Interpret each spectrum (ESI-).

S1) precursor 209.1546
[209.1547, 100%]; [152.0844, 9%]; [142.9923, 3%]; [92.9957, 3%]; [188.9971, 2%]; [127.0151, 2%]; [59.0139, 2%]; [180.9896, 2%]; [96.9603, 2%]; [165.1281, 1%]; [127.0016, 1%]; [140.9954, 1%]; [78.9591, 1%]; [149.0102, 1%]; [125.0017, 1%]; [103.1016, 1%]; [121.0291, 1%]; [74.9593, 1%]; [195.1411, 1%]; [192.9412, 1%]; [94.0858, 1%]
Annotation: C13H21O2-; most likely C13H22O2 as [M-H]-. No structure assigned.

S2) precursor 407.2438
[407.2439, 100%] precursor; [333.2072, 26%] C20H29O4- loss of C3H6O2; [118.9695, 8%]; [152.9959, 7%]; [161.0110, 3%]; [325.1848, 3%]; [78.9593, 2%]; [263.1289, 2%] C15H19O4-; [160.9580, 2%]; [386.9857, 2%]; [116.9726, 1%]; [307.0012, 1%]; [242.9613, 1%]; [325.0984, 1%]; [195.0663, 1%] C10H11O4-; [318.9810, 1%]; [243.0135, 1%]; [306.9809, 1%]; [120.9263, 1%]
Annotation: Best ion formula, uncertain: C23H35O6-.

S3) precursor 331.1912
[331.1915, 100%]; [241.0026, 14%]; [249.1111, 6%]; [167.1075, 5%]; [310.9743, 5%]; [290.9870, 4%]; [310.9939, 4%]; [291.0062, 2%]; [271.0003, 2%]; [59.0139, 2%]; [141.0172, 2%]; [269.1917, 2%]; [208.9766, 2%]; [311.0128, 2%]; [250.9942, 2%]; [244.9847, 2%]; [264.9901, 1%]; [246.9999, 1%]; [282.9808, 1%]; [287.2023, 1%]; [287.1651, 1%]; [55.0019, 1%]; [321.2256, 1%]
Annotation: Best ion formula, uncertain: C20H27O4-.
